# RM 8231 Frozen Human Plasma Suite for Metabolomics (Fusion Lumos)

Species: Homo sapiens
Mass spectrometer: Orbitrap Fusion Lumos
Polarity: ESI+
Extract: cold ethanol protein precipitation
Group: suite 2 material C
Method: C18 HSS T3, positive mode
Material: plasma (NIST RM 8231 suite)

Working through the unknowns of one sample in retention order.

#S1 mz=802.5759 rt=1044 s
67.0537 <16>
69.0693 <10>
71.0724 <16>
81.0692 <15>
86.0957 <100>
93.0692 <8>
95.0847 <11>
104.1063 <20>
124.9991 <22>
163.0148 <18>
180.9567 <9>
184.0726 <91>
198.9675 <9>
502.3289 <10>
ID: Low-mass fragments fit 104.1063 C5H14NO+, 95.0847 C7H11+, 93.0692 C7H9+, 86.0957 C5H12N+, 81.0692 C6H9+, 69.0693 C5H9+, 67.0537 C5H7+. Often a marker: 104.1063 (choline); isomers are possible.

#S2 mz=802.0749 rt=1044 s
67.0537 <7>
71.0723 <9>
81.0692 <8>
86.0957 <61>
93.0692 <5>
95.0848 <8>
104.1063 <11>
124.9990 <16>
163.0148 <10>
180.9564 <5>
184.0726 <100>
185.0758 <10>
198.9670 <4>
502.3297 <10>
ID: Low-mass fragments fit 104.1063 C5H14NO+, 95.0848 C7H11+, 86.0957 C5H12N+, 81.0692 C6H9+, 67.0537 C5H7+.

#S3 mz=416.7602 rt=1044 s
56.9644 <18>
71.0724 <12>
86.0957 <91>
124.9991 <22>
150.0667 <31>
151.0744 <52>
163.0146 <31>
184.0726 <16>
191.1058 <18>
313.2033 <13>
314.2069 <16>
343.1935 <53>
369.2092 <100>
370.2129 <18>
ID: Low-mass fragments fit 151.0744 C9H11O2+, 86.0957 C5H12N+.

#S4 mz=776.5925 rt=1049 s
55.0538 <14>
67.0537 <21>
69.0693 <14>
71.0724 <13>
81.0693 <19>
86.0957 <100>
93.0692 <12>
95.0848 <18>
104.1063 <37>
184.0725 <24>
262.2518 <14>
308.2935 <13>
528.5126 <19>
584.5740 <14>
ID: Low-mass fragments fit 104.1063 C5H14NO+, 95.0848 C7H11+, 93.0692 C7H9+, 86.0957 C5H12N+, 81.0693 C6H9+, 69.0693 C5H9+, 67.0537 C5H7+, 55.0538 C4H7+. Often a marker: 104.1063 (choline); isomers are possible.

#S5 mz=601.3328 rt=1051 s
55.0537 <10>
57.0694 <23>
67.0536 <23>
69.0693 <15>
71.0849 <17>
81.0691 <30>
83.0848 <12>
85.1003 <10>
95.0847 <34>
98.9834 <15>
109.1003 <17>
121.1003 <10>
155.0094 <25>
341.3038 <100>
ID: Best ion formula, uncertain: C27H54O12P+. Likely class: Glycerophospholipids. (p = 0.74).
Peaks:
  55.0537 C4H7+
  57.0694 C4H9+
  67.0536 C5H7+
  69.0693 C5H9+
  71.0849 C5H11+
  81.0691 C6H9+
  83.0848 C6H11+
  85.1003 C6H13+
  95.0847 C7H11+
  98.9834 H4O4P+
  109.1003 C8H13+
  121.1003 C9H13+
  155.0094 C3H8O5P+

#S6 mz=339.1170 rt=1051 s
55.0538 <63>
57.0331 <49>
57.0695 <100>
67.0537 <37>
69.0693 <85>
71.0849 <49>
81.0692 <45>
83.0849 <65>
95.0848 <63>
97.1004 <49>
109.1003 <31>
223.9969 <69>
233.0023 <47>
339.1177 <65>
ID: Low-mass fragments fit 109.1003 C8H13+, 97.1004 C7H13+, 95.0848 C7H11+, 83.0849 C6H11+, 81.0692 C6H9+, 71.0849 C5H11+, 69.0693 C5H9+, 67.0537 C5H7+, 57.0695 C4H9+, 57.0331 C3H5O+, 55.0538 C4H7+. Candidate ion formulas, none certain: C15H19N2O7+, score 0.08.

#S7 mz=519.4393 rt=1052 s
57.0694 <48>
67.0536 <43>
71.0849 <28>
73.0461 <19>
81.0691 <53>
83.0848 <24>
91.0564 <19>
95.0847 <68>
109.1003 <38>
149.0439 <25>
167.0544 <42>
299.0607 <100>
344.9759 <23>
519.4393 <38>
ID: Low-mass fragments fit 149.0439 C5H9O5+, 109.1003 C8H13+, 95.0847 C7H11+, 83.0848 C6H11+, 81.0691 C6H9+, 71.0849 C5H11+, 67.0536 C5H7+, 57.0694 C4H9+.

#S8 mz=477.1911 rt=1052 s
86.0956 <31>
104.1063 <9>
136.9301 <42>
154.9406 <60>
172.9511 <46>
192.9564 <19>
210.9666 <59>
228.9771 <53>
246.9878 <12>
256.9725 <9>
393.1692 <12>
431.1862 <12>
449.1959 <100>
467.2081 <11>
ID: Low-mass fragments fit 104.1063 C5H14NO+, 86.0956 C5H12N+.

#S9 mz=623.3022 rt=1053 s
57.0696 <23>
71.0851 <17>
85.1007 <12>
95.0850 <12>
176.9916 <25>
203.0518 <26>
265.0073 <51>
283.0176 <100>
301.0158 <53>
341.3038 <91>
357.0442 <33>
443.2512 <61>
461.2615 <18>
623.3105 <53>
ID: Low-mass fragments fit 95.0850 C7H11+, 85.1007 C6H13+, 71.0851 C5H11+, 57.0696 C4H9+.

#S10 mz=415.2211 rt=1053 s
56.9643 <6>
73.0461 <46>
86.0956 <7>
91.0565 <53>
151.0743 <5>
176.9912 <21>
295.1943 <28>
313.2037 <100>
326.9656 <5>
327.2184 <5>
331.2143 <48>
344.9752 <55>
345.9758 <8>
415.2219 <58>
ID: Low-mass fragments fit 151.0743 C9H11O2+, 86.0956 C5H12N+.

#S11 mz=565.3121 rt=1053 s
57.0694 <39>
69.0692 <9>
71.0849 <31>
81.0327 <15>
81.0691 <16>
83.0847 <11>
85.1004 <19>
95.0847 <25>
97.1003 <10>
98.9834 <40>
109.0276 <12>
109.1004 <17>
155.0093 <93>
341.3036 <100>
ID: Probably LPI 18:0, C27H53O12P, as [M+H-2H2O]+. (p = 0.73).
Peaks:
  57.0694 C4H9+
  69.0692 C5H9+
  71.0849 C5H11+
  81.0327 C5H5O+
  81.0691 C6H9+
  83.0847 C6H11+
  85.1004 C6H13+
  95.0847 C7H11+
  97.1003 C7H13+
  98.9834 H4O4P+
  109.0276 C6H5O2+
  109.1004 C8H13+
  155.0093 C3H8O5P+
  341.3036 C21H41O3+

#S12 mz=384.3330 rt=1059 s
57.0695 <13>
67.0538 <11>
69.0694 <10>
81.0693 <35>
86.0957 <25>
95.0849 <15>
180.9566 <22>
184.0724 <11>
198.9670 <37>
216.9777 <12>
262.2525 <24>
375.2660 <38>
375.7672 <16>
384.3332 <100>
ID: Low-mass fragments fit 95.0849 C7H11+, 86.0957 C5H12N+, 81.0693 C6H9+, 69.0694 C5H9+, 67.0538 C5H7+, 57.0695 C4H9+.

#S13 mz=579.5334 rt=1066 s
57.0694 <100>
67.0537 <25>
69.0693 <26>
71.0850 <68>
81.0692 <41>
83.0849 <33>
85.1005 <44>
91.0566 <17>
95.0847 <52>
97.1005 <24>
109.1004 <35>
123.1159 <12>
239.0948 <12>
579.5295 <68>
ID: Ion C37H71O4+, likely [M+H-H2O]+ of C37H72O5; structure open. Likely class: Glycerolipids. (p = 0.85).
Peaks:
  57.0694 C4H9+
  67.0537 C5H7+
  69.0693 C5H9+
  71.0850 C5H11+
  81.0692 C6H9+
  83.0849 C6H11+
  85.1005 C6H13+
  95.0847 C7H11+
  97.1005 C7H13+
  109.1004 C8H13+
  123.1159 C9H15+
  579.5295 C37H71O4+ precursor

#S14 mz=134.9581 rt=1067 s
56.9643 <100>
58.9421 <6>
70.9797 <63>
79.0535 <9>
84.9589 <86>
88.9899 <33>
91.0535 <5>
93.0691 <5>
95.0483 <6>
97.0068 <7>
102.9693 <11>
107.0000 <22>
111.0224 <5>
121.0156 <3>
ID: Unassigned.

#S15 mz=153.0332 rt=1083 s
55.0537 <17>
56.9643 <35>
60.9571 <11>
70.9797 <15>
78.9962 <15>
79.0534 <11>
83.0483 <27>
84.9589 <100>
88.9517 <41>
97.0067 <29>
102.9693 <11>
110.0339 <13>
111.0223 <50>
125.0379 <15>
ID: Losses from the precursor: CO to 125.0379, C2H2O to 111.0223. Low-mass fragments fit 79.0534 C6H7+.
